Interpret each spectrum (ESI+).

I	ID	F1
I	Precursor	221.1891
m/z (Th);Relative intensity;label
109.1014;100;C8H13+ (C7H12O lost)
123.1160;9;C9H15+ (C6H10O lost)
105.0681;9;
123.1218;8;
119.0868;7;
107.0864;5;C8H11+ (C7H14O lost)
111.1186;5;
133.0977;4;
203.1842;3;
110.1082;3;
Result: The ion is C15H25O+. A better scan would help confirm this. Confidence 0.97. RT = 1.1 min Energy setting: 20.

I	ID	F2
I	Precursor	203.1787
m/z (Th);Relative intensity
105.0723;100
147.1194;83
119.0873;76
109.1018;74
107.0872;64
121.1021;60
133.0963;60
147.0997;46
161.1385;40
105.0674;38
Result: The ion is C15H23+. A better scan would help confirm this. Much of the strong signal is not assigned to this ion. RT = 1.1 min Energy setting: 20.

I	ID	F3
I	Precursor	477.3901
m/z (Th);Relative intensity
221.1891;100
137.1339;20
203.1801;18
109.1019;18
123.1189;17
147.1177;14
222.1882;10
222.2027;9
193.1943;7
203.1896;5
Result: Candidate ion formulas, none certain: C30H53O4+ 0.18. By mass alone: 147.1177 C11H15+, 109.1019 C8H13+. RT = 1.1 min Energy setting: 20.

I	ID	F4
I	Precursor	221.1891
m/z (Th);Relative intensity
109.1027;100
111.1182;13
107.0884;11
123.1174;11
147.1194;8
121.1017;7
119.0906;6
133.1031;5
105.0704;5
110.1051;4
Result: The ion is C15H25O+. A better scan would help confirm this. Much of the strong signal is not assigned to this ion. RT = 1.1 min Energy setting: 20.

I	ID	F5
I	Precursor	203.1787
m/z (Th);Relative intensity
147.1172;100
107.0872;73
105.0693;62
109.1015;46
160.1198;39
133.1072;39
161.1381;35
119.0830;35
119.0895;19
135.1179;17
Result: The ion is C15H23+. Much of the strong signal is not assigned to this ion. RT = 1.1 min Energy setting: 20.

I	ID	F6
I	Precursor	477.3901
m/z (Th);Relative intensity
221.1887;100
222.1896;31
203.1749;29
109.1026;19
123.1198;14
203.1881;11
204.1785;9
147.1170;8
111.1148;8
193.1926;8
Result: By mass alone: 147.1170 C11H15+. RT = 1.1 min Energy setting: 20.

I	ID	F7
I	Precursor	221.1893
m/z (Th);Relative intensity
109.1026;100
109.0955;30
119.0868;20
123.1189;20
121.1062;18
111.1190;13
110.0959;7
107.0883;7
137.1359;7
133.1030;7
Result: The ion is C15H25O+. A better scan would help confirm this. RT = 1.1 min Energy setting: 20.

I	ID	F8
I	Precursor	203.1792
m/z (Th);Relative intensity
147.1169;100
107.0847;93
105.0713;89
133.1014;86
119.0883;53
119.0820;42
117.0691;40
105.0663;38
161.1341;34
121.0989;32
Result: Neutral losses: C4H8 to 147.1169. By mass alone: 147.1169 C11H15+, 133.1014 C10H13+. RT = 1.1 min Energy setting: 20.

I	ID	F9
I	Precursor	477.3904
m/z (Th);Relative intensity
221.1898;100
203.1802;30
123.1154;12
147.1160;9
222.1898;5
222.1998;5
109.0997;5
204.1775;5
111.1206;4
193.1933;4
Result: Candidate ion formulas, none certain: C28H54NaO4+ 0.14. RT = 1.1 min Energy setting: 20.

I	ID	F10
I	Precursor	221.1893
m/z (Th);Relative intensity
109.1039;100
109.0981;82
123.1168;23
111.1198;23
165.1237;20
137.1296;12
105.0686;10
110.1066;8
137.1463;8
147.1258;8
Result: The ion is C15H25O+. A better scan would help confirm this. Much of the strong signal is not assigned to this ion. RT = 1.1 min Energy setting: 20.

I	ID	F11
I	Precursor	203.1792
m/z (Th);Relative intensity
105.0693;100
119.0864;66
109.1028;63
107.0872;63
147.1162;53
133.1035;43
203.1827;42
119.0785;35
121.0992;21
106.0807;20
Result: The ion is C15H23+. A better scan would help confirm this. Much of the strong signal is not assigned to this ion. RT = 1.1 min Energy setting: 20.

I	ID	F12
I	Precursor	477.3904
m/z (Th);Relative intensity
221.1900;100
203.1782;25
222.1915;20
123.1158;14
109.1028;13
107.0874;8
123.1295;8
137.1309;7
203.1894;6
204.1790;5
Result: No annotation. RT = 1.1 min Energy setting: 20.

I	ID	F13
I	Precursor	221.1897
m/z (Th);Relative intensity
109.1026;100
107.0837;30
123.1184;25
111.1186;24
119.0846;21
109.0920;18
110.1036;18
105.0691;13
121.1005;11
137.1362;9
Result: The ion is C15H25O+. A better scan would help confirm this. RT = 1.1 min Energy setting: 20.

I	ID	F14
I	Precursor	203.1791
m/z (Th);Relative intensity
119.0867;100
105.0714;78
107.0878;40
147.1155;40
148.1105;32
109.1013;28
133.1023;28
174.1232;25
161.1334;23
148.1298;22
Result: The ion is C15H23+. A better scan would help confirm this. Much of the strong signal is not assigned to this ion. RT = 1.1 min Energy setting: 20.

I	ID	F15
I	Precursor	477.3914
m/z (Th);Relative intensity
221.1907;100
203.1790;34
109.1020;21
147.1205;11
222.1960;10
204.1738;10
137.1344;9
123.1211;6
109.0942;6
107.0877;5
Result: By mass alone: 109.1020 C8H13+. RT = 1.1 min Energy setting: 20.

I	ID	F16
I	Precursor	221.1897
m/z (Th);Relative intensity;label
109.1022;100;C8H13+ (C7H12O lost)
123.1168;21;C9H15+ (C6H10O lost)
123.1089;15;
203.1780;14;
121.0996;10;
107.0837;10;
111.1171;10;C8H15+ (C7H10O lost)
147.1133;9;
119.0885;9;
137.1385;6;
Result: The ion is C15H25O+. A better scan would help confirm this. Confidence 0.98. RT = 1.1 min Energy setting: 20.

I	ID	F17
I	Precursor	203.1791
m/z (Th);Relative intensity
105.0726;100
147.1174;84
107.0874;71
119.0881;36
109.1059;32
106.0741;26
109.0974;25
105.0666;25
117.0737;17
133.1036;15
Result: The ion is C15H23+. A better scan would help confirm this. Much of the strong signal is not assigned to this ion. RT = 1.1 min Energy setting: 20.

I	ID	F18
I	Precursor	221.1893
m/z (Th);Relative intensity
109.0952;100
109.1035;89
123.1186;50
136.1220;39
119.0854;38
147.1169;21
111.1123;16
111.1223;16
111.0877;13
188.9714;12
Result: The ion is C15H25O+. A better scan would help confirm this. Much of the strong signal is not assigned to this ion. RT = 1.1 min Energy setting: 20.

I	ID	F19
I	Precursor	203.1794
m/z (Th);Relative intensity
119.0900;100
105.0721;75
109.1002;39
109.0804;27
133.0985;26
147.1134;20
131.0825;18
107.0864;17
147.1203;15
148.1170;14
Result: The ion is C15H23+. Much of the strong signal is not assigned to this ion. RT = 1.1 min Energy setting: 20.

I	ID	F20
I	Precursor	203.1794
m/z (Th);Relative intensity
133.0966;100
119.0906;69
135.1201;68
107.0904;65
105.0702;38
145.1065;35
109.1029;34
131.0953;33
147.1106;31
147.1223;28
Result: The ion is C15H23+. Much of the strong signal is not assigned to this ion. RT = 1.1 min Energy setting: 20.

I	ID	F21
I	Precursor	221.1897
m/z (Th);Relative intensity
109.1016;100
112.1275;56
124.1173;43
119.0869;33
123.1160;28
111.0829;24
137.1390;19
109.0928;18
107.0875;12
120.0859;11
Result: The ion is C15H25O+. Much of the strong signal is not assigned to this ion. RT = 1.2 min Energy setting: 20.

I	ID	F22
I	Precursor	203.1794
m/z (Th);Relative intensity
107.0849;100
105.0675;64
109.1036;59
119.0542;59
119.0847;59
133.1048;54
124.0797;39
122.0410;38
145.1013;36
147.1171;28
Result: The ion is C15H23+. Much of the strong signal is not assigned to this ion. RT = 1.2 min Energy setting: 20.

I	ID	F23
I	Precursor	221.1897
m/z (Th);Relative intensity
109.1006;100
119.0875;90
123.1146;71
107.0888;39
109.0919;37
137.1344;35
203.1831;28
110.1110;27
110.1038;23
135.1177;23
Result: The ion is C15H25O+. Much of the strong signal is not assigned to this ion. RT = 1.2 min Energy setting: 20.

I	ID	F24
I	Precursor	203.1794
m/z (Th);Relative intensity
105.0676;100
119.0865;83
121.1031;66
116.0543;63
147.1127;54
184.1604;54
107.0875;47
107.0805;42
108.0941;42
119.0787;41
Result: Ion formula probably C15H23+. Much of the strong signal is not assigned to this ion. RT = 1.2 min Energy setting: 20.

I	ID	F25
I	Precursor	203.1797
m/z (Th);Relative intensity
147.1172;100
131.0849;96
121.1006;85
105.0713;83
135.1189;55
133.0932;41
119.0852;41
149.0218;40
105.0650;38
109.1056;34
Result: The ion is C15H23+. Much of the strong signal is not assigned to this ion. RT = 1.2 min Energy setting: 20.

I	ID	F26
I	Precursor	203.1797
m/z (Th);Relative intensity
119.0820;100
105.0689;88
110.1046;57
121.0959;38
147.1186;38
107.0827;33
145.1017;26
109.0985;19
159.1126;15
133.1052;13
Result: The ion is C15H23+. A better scan would help confirm this. Much of the strong signal is not assigned to this ion. RT = 1.2 min Energy setting: 20.

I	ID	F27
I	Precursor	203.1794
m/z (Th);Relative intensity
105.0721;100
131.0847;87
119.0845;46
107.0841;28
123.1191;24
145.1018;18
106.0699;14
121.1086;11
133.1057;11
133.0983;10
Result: The ion is C15H23+. RT = 1.2 min Energy setting: 20.

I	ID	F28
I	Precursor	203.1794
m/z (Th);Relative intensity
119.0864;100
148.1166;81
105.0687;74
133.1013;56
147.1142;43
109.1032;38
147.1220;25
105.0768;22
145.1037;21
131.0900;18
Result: The ion is C15H23+. A better scan would help confirm this. Much of the strong signal is not assigned to this ion. RT = 1.2 min Energy setting: 20.

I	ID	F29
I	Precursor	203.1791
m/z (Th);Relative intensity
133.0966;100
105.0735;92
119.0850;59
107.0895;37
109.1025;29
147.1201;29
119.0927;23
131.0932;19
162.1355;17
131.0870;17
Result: The ion is C15H23+. A better scan would help confirm this. Much of the strong signal is not assigned to this ion. RT = 1.2 min Energy setting: 20.

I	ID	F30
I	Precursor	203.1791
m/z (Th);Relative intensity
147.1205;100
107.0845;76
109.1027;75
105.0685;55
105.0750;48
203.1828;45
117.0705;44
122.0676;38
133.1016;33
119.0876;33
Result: The ion is C15H23+. Much of the strong signal is not assigned to this ion. RT = 1.2 min Energy setting: 20.

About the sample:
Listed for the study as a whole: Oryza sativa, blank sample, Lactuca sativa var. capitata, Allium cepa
Instrument: Waters Xevo G2 Q-Tof
Run details: tissue: leaf, stem; organism: Lindera praecox
Data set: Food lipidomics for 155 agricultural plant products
